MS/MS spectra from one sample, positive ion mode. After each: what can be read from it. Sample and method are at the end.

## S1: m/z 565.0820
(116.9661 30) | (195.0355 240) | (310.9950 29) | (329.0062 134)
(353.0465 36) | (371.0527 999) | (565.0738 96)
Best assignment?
Tentative formulas, best first: C16H27N2O16P2+, score 0.19. RT 1054 s.

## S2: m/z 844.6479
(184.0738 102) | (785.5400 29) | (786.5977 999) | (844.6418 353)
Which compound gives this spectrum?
Best ion formula, uncertain: C49H92NNaO6P+. This ion alone may not settle the call. Much of the strong signal is not assigned to this ion. RT 479 s.

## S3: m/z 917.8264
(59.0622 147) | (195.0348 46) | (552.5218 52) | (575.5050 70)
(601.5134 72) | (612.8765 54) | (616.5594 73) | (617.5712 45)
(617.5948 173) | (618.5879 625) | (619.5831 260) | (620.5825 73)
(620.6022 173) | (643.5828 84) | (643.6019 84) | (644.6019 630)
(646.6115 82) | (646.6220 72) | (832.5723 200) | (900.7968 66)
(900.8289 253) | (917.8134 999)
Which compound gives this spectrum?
Best ion formula, uncertain: C57H109N2O6+. This ion alone may not settle the call. RT 675 s.

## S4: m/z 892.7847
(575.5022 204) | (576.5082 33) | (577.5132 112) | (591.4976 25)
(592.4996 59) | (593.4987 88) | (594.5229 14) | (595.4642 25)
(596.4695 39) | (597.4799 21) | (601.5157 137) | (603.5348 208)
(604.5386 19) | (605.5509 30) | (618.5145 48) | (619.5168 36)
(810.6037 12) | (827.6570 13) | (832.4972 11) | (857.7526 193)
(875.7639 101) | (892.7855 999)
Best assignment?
Best ion formula, uncertain: C55H104NO7+. What was isolated is the M+2 isotope of that ion. RT 571 s.

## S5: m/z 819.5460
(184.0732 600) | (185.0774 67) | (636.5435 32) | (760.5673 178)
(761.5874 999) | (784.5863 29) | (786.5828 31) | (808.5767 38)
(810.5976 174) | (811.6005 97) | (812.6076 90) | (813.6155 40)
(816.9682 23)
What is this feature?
Best ion formula, uncertain: C42H80N2O11P+. RT 438 s.

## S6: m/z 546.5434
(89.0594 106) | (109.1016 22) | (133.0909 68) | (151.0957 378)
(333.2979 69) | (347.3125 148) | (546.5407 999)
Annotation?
Fragments with one fitting formula: 109.1016 C8H13+, 89.0594 C4H9O2+. RT 485 s.

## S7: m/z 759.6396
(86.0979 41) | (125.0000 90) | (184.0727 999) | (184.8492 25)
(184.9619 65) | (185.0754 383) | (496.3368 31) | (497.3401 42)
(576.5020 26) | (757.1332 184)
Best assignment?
Likely the lipid SM 38:1;O2 (C43H87N2O6P, [M+H]+). This scan alone may not settle the call. RT 384 s.
Peaks: 125.0000 C2H6O4P+; 184.0727 C5H15NO4P+

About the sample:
Species: Homo sapiens
Study design: Serum from breast cancer patients was profiled by untargeted metabolomics and lipidomics before and after 3 months of aromatase inhibitor therapy. Half of the patients stopped treatment within 6 months because of arthralgia; the other half stayed on therapy for at least 24 months without significant arthralgia. The aim is to find the effects of therapy and profile changes linked to symptoms.
Time: 3 months
Material: serum
Clinical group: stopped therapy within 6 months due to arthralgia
Treatment: aromatase inhibitor therapy
Method: positive mode
Study: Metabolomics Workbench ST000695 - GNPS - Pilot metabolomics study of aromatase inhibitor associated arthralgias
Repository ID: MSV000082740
